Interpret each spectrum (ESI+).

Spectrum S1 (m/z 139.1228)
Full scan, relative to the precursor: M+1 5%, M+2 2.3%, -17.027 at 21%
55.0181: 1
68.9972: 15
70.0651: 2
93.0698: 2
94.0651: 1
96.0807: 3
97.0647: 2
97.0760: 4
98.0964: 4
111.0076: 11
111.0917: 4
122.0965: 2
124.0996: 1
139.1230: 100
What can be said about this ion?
Best ion formula, uncertain: C8H15N2+. Observed at 2649 s.

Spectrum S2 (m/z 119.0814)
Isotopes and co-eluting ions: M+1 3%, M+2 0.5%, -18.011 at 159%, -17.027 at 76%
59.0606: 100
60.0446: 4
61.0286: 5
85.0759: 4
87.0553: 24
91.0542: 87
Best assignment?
Best ion formula, uncertain: C4H11N2O2+. Confidence 0.83. Observed at 2515 s.
Assigned peaks: m/z 87.0553 C3H7N2O+ | m/z 61.0286 C2H5O2+ | m/z 60.0446 C2H6NO+ | m/z 59.0606 C2H7N2+

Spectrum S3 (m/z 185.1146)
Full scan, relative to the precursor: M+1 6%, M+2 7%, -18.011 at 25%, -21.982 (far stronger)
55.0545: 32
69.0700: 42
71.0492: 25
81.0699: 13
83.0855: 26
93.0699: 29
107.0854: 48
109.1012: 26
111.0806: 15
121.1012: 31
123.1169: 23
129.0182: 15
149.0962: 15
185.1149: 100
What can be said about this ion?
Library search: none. Ranked ion formulas (unconfirmed): C8H18NaO3+ (72% of fragment height). Low-mass fragments fit 111.0806 C7H11O+. Observed at 2393 s.

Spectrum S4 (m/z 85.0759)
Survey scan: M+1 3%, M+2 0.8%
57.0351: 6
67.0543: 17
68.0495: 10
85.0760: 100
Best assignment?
Composition C4H9N2+; not identified further. This scan alone may not settle the call. Observed at 2603 s.

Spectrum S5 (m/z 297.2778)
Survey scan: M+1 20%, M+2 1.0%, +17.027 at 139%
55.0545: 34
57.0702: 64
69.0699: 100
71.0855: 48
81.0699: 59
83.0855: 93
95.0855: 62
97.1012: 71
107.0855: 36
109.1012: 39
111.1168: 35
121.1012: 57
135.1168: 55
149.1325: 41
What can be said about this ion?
Tentatively the lipid FA 18:1 methyl ester (C19H36O2, [M+H]+). Confidence 0.65. Observed at 2479 s.
Assigned peaks: m/z 149.1325 C11H17+ | m/z 135.1168 C10H15+ | m/z 121.1012 C9H13+ | m/z 111.1168 C8H15+ | m/z 109.1012 C8H13+ | m/z 107.0855 C8H11+ | m/z 97.1012 C7H13+ | m/z 95.0855 C7H11+ | m/z 83.0855 C6H11+ | m/z 81.0699 C6H9+ | m/z 71.0855 C5H11+ | m/z 69.0699 C5H9+ | m/z 57.0702 C4H9+ | m/z 55.0545 C4H7+

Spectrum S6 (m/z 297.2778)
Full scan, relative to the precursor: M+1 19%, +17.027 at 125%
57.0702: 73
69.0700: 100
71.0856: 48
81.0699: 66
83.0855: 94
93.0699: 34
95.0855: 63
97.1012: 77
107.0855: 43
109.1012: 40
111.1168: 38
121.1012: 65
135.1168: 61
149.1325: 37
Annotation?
Tentatively the lipid FA 18:1 methyl ester (C19H36O2, [M+H]+). Confidence 0.65. Observed at 2392 s.
Assigned peaks: m/z 149.1325 C11H17+ | m/z 135.1168 C10H15+ | m/z 121.1012 C9H13+ | m/z 111.1168 C8H15+ | m/z 109.1012 C8H13+ | m/z 107.0855 C8H11+ | m/z 97.1012 C7H13+ | m/z 95.0855 C7H11+ | m/z 93.0699 C7H9+ | m/z 83.0855 C6H11+ | m/z 81.0699 C6H9+ | m/z 71.0856 C5H11+ | m/z 69.0700 C5H9+ | m/z 57.0702 C4H9+

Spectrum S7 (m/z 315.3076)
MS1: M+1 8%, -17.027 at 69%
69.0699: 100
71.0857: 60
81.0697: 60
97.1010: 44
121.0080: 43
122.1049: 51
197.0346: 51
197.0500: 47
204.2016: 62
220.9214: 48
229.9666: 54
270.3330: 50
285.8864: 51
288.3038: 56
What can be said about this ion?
Composition C19H40NO2+; not identified further. What was isolated is the M+1 isotope of that ion. Observed at 2481 s.

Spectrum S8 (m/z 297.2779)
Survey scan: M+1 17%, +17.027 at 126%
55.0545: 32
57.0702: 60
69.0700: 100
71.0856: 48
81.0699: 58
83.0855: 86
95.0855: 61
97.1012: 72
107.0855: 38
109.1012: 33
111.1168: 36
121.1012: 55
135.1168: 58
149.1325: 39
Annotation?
Tentatively the lipid FA 18:1 methyl ester (C19H36O2, [M+H]+). Confidence 0.65. Observed at 2443 s.
Assigned peaks: m/z 149.1325 C11H17+ | m/z 135.1168 C10H15+ | m/z 121.1012 C9H13+ | m/z 111.1168 C8H15+ | m/z 109.1012 C8H13+ | m/z 107.0855 C8H11+ | m/z 97.1012 C7H13+ | m/z 95.0855 C7H11+ | m/z 83.0855 C6H11+ | m/z 81.0699 C6H9+ | m/z 71.0856 C5H11+ | m/z 69.0700 C5H9+ | m/z 57.0702 C4H9+ | m/z 55.0545 C4H7+

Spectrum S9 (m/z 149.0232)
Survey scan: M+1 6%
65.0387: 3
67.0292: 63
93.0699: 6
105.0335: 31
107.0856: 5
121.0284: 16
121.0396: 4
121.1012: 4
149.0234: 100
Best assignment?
Best ion formula, uncertain: C8H5O3+. Observed at 2525 s.

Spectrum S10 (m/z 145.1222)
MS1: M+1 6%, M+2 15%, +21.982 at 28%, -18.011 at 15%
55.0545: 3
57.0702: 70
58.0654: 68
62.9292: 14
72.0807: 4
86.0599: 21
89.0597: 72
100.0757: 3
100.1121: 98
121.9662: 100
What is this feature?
Composition C8H17O2+; not identified further. This scan alone may not settle the call. Some main peaks are unassigned, so the spectrum may be mixed. Observed at 2564 s.

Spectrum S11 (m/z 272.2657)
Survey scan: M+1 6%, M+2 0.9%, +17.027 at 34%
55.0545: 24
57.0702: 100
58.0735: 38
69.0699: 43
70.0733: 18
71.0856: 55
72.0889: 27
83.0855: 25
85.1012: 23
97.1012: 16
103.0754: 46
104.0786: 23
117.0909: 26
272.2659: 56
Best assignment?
Ion C17H35O2+, likely [M+H]+ of C17H34O2; structure open. Class: Fatty Acyls. What was isolated is the M+1 isotope of that ion. Confidence 0.92. Observed at 2405 s.

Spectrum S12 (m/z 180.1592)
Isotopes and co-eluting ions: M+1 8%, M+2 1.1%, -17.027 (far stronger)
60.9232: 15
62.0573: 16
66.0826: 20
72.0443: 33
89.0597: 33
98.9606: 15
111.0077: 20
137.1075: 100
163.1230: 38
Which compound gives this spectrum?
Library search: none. No confident formula. Observed at 2697 s.

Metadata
Organism: Mus musculus
Mass spectrometer: Thermo Exactive Plus Orbitrap
Run details: material: bone marrow-derived macrophages; genotype: wild type; treatment: LPS; time: 9 h; method: HILIC, positive mode; chromatography: HILIC; XBridge BEH Amide (150 x 2.1mm, 2.5um)
Data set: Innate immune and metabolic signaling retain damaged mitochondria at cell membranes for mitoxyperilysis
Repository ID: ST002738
